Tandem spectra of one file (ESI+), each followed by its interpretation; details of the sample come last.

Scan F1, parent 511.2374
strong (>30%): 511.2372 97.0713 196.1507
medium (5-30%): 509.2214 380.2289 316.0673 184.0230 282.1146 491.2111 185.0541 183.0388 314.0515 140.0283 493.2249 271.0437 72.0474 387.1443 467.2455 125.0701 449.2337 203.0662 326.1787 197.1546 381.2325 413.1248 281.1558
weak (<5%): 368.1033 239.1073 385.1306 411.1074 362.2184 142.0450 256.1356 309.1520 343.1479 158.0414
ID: Neutral losses: H2O to 493.2249, CO2 to 467.2455. RT = 2.5 min

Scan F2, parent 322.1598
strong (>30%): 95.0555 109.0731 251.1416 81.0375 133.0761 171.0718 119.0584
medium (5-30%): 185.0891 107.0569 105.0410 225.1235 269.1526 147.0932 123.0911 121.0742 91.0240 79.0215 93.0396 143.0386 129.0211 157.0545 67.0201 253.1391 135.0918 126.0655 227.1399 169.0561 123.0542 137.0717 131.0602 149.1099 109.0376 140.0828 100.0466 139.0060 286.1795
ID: Fragments with one fitting formula: 135.0918 C8H11N2+, 133.0761 C8H9N2+, 131.0602 C8H7N2+, 123.0911 C7H11N2+. RT = 2.7 min

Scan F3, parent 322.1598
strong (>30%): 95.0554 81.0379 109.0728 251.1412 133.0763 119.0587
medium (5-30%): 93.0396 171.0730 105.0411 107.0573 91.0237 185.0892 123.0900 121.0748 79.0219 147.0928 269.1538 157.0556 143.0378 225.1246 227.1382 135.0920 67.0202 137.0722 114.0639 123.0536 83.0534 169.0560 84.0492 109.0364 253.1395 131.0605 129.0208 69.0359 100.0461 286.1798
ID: Fragments with one fitting formula: 135.0920 C8H11N2+, 133.0763 C8H9N2+, 131.0605 C8H7N2+. RT = 2.7 min

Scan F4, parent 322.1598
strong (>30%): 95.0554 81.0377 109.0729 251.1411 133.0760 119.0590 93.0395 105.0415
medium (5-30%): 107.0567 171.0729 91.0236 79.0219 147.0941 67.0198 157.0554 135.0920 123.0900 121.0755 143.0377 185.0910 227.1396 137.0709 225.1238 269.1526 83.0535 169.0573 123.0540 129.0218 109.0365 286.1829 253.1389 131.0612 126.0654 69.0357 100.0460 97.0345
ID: Neutral losses: HCl to 286.1829. Fragments with one fitting formula: 137.0709 C7H9N2O+, 135.0920 C8H11N2+, 133.0760 C8H9N2+, 121.0755 C7H9N2+. RT = 2.7 min

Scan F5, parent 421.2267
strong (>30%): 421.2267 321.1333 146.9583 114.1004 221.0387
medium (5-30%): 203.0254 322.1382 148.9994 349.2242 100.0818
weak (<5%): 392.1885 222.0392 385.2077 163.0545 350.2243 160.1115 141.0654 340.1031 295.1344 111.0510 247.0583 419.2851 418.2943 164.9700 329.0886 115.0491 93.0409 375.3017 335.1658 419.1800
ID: Fragments with one fitting formula: 160.1115 C11H14N+, 141.0654 C6H9N2O2+. RT = 2.8 min

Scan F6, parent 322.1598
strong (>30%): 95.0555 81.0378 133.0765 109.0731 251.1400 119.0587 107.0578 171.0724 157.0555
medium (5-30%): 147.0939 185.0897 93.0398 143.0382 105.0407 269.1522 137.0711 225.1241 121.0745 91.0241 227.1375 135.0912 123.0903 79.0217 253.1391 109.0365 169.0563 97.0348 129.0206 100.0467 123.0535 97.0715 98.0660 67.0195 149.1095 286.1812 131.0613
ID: Fragments with one fitting formula: 137.0711 C7H9N2O+, 135.0912 C8H11N2+, 133.0765 C8H9N2+. RT = 2.8 min

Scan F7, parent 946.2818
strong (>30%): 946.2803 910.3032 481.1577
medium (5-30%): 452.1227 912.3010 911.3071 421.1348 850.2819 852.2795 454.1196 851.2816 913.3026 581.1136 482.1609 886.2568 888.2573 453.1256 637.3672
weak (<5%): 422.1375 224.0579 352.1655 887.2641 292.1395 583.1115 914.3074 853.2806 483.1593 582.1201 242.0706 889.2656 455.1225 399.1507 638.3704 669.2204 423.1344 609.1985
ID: Neutral losses: HCl to 910.3032, C2H4O2 to 886.2568. RT = 2.8 min

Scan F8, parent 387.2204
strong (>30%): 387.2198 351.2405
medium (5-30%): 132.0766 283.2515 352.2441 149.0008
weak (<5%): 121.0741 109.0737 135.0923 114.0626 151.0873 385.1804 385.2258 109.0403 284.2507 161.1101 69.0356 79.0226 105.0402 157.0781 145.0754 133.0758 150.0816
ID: Fragments with one fitting formula: 135.0923 C8H11N2+, 109.0403 C5H5N2O+. RT = 2.9 min

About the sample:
Organism: Lyngbya sp.
Mass spectrometer: impact HD
Material: cyanobacterial biomass
Extract: dichloromethane-methanol (2:1)
Shrimp association: shrimp
Latitude and longitude as deposited: 10.26 S, 150.77 E
Setting: Papua New Guinea
Title: Moorena bouillonii extracts
Repository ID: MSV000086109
